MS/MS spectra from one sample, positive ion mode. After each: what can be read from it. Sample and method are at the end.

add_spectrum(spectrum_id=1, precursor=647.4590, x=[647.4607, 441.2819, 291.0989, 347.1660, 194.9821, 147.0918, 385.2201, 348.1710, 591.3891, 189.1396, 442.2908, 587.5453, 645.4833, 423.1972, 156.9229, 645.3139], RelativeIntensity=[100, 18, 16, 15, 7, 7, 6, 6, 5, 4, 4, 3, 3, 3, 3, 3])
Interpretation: Ion formula C42H64O3P+; adduct and structure open. A better scan would help confirm this. RT = 7.6 min

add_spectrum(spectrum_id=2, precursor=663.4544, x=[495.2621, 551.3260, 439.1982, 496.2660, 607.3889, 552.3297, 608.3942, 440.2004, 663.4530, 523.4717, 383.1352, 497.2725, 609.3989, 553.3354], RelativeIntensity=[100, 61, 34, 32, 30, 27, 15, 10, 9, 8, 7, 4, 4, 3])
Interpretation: Ion formula C42H64O4P+; adduct and structure open. A better scan would help confirm this. RT = 7.3 min

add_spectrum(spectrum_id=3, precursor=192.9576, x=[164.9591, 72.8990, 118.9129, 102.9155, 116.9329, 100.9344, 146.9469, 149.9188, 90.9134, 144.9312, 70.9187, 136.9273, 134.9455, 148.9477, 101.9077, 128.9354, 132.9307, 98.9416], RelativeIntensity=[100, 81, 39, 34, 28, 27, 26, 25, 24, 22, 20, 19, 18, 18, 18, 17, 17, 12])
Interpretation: Likely inorganic or metal-containing ion. (p = 0.80). RT = 9.4 min

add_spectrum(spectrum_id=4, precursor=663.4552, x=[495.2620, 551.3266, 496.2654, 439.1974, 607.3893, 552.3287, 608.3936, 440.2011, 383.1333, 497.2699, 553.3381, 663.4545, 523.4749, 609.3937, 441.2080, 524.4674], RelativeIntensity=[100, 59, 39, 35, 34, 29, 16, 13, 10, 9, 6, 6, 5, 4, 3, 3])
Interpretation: Ion formula C42H64O4P+; adduct and structure open. A better scan would help confirm this. RT = 7.3 min

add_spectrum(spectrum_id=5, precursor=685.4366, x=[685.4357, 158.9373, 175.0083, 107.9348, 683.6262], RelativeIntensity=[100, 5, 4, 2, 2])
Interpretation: Ion formula probably C42H63NaO4P+. Another ion of the same compound would help confirm this. RT = 9.0 min

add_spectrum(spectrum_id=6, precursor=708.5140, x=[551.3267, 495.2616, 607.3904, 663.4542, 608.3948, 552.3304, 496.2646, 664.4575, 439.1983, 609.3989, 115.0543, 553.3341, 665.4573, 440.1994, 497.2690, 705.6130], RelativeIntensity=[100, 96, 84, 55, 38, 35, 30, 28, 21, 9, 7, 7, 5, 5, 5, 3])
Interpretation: Neutral losses: C2H7N to 663.4542. Small ions: 115.0543 C9H7+. RT = 8.4 min

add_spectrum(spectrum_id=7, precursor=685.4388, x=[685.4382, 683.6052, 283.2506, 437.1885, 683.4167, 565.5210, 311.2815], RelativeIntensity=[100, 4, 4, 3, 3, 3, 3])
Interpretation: Ion formula probably C42H63NaO4P+. Another ion of the same compound would help confirm this. RT = 8.2 min

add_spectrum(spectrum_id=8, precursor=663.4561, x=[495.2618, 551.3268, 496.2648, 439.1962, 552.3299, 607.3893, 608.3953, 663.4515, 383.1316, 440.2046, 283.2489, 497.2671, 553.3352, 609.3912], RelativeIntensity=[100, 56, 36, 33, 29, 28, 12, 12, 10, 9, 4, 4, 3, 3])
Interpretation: Ion formula C42H64O4P+; adduct and structure open. A better scan would help confirm this. RT = 8.3 min

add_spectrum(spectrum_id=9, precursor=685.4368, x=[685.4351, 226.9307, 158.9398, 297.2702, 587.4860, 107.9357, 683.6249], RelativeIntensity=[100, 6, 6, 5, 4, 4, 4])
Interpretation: Ion formula probably C42H63NaO4P+. Another ion of the same compound would help confirm this. RT = 9.0 min

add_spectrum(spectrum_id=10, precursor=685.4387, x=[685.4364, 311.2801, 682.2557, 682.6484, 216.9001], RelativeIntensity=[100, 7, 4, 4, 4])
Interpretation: Ion formula probably C42H63NaO4P+. Another ion of the same compound would help confirm this. RT = 8.2 min

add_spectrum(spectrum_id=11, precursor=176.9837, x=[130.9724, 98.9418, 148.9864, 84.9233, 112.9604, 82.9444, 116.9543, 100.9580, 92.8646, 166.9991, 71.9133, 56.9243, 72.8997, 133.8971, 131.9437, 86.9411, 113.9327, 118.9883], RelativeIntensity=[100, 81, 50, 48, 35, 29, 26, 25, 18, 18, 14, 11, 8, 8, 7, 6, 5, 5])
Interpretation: Likely inorganic or metal-containing ion. (p = 0.80). RT = 9.5 min

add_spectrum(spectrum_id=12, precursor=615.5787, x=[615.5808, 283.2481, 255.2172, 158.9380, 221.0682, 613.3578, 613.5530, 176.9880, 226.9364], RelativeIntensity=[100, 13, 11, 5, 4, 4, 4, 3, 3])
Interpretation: Ion formula probably C38H76N2NaO2+. A better scan would help confirm this. RT = 8.9 min

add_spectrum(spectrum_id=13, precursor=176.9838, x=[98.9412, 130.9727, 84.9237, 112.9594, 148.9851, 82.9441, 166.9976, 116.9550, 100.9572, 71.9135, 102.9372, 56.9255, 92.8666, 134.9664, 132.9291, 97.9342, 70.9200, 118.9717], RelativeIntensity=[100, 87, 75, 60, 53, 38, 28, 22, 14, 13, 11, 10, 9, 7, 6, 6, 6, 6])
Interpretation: Likely inorganic or metal-containing ion. (p = 0.80). RT = 9.5 min

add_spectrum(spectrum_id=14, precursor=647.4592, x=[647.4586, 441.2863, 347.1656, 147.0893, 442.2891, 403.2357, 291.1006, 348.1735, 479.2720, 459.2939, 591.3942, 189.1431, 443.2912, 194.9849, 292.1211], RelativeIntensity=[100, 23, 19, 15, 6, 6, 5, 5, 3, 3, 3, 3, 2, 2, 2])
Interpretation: Ion formula C42H64O3P+; adduct and structure open. A better scan would help confirm this. RT = 7.6 min

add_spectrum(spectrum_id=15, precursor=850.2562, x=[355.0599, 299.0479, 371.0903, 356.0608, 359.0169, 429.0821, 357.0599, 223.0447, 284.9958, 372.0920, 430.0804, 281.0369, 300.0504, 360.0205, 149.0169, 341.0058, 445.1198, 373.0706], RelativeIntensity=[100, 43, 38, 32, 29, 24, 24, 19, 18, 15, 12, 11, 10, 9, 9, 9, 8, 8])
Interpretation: Ion formula probably C42H44NO18+. Another ion of the same compound would help confirm this. (p = 0.77). RT = 7.7 min.
Peak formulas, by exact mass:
  223.0447: C7H11O8+
  281.0369: C8H11NO10+•
  284.9958: C6H7NO12+•
  357.0599: C18H13O8+
  371.0903: C23H15O5+
  373.0706: C22H13O6+
  429.0821: C21H17O10+
  445.1198: C15H25O15+

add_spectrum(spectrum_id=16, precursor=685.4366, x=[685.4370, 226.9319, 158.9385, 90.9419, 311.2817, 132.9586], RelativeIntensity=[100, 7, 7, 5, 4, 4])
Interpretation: Ion formula probably C42H63NaO4P+. Another ion of the same compound would help confirm this. RT = 9.0 min

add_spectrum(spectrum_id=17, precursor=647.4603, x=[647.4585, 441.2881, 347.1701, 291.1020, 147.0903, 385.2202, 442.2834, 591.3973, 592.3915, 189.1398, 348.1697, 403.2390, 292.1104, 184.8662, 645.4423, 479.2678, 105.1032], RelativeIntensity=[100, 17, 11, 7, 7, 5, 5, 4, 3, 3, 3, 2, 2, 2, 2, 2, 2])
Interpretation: Ion formula C42H64O3P+; adduct and structure open. A better scan would help confirm this. RT = 7.7 min

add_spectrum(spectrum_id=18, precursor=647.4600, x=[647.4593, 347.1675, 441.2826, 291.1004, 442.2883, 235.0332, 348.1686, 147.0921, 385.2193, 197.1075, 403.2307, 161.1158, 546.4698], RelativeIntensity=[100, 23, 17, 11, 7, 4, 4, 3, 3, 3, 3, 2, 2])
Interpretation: Ion formula C42H64O3P+; adduct and structure open. A better scan would help confirm this. RT = 7.7 min

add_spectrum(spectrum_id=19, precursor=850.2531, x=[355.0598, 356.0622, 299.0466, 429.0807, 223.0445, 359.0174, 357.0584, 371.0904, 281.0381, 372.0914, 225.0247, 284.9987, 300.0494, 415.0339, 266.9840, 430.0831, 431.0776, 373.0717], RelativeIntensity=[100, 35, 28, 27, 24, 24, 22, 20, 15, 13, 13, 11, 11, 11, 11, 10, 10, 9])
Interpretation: Ion formula probably C42H44NO18+. Another ion of the same compound would help confirm this. (p = 0.72). RT = 7.7 min.
Peak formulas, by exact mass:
  223.0445: C7H11O8+
  225.0247: C6H9O9+
  371.0904: C23H15O5+
  372.0914: C15H18NO10+
  373.0717: C22H13O6+
  429.0807: C21H17O10+
  431.0776: C24H15O8+

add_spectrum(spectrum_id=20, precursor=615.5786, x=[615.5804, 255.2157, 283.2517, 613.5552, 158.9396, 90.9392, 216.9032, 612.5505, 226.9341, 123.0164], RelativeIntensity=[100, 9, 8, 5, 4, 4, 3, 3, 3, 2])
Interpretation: Likely inorganic or metal-containing ion. A better scan would help confirm this. (p = 0.75). RT = 9.0 min

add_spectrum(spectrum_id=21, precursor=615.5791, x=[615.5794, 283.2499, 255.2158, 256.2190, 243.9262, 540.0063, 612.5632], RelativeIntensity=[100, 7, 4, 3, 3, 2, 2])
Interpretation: Likely inorganic or metal-containing ion. A better scan would help confirm this. (p = 0.78). RT = 9.0 min

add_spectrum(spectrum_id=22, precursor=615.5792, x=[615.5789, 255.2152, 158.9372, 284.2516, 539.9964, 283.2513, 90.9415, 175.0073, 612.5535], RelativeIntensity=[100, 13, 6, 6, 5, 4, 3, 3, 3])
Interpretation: Ion formula probably C38H76N2NaO2+. A better scan would help confirm this. RT = 9.0 min

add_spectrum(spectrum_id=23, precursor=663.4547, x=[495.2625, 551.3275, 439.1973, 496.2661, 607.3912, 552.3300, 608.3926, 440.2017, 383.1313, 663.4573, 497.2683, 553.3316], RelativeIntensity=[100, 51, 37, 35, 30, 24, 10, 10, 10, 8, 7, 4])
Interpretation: Ion formula C42H64O4P+; adduct and structure open. A better scan would help confirm this. RT = 8.3 min

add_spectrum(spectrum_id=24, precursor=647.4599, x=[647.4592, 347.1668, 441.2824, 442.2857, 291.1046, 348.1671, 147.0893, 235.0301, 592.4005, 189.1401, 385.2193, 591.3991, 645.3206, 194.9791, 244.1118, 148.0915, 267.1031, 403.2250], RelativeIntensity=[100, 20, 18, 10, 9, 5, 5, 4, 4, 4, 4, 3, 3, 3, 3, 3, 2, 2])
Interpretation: Ion formula C42H64O3P+; adduct and structure open. A better scan would help confirm this. RT = 7.7 min

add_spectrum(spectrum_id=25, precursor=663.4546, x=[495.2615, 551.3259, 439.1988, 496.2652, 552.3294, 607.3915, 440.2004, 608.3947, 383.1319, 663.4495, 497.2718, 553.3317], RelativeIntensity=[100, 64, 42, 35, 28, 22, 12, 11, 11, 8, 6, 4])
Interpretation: Ion formula C42H64O4P+; adduct and structure open. A better scan would help confirm this. RT = 8.4 min

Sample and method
Organism: Staphylococcus sp.
Mass spectrometer: impact HD
Preparation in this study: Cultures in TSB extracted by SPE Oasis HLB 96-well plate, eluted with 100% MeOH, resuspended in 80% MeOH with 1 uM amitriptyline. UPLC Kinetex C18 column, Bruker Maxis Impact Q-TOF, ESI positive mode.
Extract: SPE HLB, 100% MeOH elution
Medium: TSB
Setting: human skin isolate
Material: culture extract of skin isolate
Data set: Human Skin Microbiome Isolates
